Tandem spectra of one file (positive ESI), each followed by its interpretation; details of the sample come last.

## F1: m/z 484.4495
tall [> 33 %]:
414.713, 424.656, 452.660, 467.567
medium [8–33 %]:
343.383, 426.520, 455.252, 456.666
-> Tentative composition C33H58NO+. A better scan would help confirm this. RT 3991 s.

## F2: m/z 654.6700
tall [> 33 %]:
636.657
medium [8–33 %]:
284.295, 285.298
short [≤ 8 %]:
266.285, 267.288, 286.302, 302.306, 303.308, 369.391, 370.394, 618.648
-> Likely inorganic or metal-containing ion. A better scan would help confirm this. RT 3990 s.

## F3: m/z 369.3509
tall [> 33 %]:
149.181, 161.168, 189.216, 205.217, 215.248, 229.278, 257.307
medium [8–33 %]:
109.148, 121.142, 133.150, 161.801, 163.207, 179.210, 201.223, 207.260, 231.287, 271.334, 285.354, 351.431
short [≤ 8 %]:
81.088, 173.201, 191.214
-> The ion is C27H45+. A better scan would help confirm this. Some main peaks are unassigned, so the spectrum may be mixed. RT 4015 s.

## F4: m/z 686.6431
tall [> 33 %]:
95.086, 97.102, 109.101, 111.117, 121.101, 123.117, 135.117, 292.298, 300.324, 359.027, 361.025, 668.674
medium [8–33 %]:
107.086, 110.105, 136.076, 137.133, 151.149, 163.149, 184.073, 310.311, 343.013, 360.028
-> Low-mass fragments fit 163.149 C12H19+, 151.149 C11H19+, 137.133 C10H17+, 135.117 C10H15+, 123.117 C9H15+, 121.101 C9H13+, 111.117 C8H15+, 109.101 C8H13+, 107.086 C8H11+, 97.102 C7H13+, 95.086 C7H11+. RT 4021 s.

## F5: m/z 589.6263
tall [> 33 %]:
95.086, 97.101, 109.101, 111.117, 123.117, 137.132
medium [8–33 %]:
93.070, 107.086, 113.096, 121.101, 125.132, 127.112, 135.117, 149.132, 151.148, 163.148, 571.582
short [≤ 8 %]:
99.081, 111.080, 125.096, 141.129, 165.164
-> Tentative formulas, best first: C41H81O+ 0.78. The first would be C41H80O as [M+H]+. Assuming C41H81O+: main product ions: 165.164 C12H21+, 163.148 C12H19+, 151.148 C11H19+, 149.132 C11H17+, 141.129 C9H17O+, 137.132 C10H17+, 135.117 C10H15+, 127.112 C8H15O+, 125.132 C9H17+, 125.096 C8H13O+, 123.117 C9H15+, 121.101 C9H13+, 113.096 C7H13O+, 111.117 C8H15+, 111.080 C7H11O+, 109.101 C8H13+, 107.086 C8H11+, 99.081 C6H11O+, 97.101 C7H13+, 95.086 C7H11+, 93.070 C7H9+. RT 4019 s.

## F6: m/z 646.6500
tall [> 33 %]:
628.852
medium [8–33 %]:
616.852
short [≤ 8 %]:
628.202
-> Tentative composition C43H84NO2+. A better scan would help confirm this. Some main peaks are unassigned, so the spectrum may be mixed. RT 4001 s.

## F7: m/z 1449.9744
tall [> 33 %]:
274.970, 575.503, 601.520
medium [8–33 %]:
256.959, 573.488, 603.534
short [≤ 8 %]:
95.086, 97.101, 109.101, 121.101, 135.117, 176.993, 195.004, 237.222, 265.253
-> Tentative composition C79H144NaO17P2+. RT 3982 s.
Peaks:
- 274.970 C3H10NaO9P2+
- 265.253 C18H33O+
- 256.959 C3H8NaO8P2+
- 135.117 C10H15+
- 121.101 C9H13+
- 109.101 C8H13+
- 95.086 C7H11+

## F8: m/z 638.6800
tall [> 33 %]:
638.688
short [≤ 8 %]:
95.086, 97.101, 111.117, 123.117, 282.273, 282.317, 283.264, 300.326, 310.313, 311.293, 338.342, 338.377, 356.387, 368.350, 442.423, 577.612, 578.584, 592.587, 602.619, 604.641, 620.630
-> Low-mass fragments fit 123.117 C9H15+, 111.117 C8H15+, 97.101 C7H13+, 95.086 C7H11+. RT 4024 s.

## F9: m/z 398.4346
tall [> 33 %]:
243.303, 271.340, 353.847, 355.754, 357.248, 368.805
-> The ion is C26H56NO+. A better scan would help confirm this. Some main peaks are unassigned, so the spectrum may be mixed. RT 3991 s.

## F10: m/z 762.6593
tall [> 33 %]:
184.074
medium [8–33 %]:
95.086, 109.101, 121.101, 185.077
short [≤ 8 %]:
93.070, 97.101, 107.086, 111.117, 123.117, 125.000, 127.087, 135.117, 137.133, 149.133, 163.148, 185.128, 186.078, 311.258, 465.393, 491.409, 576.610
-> Low-mass fragments fit 135.117 C10H15+, 123.117 C9H15+, 121.101 C9H13+, 109.101 C8H13+, 97.101 C7H13+, 95.086 C7H11+. RT 4025 s.

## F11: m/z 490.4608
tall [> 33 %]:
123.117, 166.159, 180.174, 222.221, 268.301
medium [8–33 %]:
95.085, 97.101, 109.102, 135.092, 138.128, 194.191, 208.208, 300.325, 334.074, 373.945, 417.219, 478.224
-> A weak lead: Cer 32:2;O2, C32H61NO3, [M+H-H2O]+. RT 3997 s.
Peaks:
- 300.325 C19H42NO+
- 268.301 C18H38N+
- 222.221 C15H28N+
- 208.208 C14H26N+
- 194.191 C13H24N+
- 180.174 C12H22N+
- 166.159 C11H20N+
- 138.128 C9H16N+
- 123.117 C9H15+
- 109.102 C8H13+
- 97.101 C7H13+
- 95.085 C7H11+

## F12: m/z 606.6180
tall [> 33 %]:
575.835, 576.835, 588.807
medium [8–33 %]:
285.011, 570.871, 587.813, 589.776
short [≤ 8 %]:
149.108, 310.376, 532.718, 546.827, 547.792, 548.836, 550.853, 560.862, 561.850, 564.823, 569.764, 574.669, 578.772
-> Tentative composition C40H80NO2+. A better scan would help confirm this. RT 3992 s.

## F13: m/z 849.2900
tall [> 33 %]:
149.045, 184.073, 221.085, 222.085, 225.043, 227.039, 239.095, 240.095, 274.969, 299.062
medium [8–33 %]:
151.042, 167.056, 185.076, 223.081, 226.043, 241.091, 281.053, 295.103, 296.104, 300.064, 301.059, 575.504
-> Unassigned. RT 4003 s.

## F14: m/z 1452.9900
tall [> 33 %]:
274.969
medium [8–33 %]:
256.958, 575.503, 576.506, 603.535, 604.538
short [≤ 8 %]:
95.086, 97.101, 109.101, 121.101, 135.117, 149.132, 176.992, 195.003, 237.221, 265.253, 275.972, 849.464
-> A weak lead: CL 70:4, C79H146O17P2, [M+Na]+. What was isolated is the M+1 isotope of that ion. RT 4008 s.

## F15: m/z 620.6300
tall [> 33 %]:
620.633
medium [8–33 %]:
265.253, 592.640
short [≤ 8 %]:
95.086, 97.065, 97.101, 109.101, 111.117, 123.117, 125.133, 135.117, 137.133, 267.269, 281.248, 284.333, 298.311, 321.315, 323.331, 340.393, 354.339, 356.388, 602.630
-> Likely inorganic or metal-containing ion. A better scan would help confirm this. RT 3984 s.

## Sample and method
Organism or sample type: Homo sapiens
MS platform: LTQ Orbitrap Velos
Treatment: mock infection
Material: primary human airway epithelial cells
Method: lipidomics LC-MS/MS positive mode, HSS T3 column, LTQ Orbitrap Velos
Time: 24 h
Dataset: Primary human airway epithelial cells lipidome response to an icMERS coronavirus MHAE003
Tags: omics, lipidomics, MERS-CoV, CoronaMassKB
Accession: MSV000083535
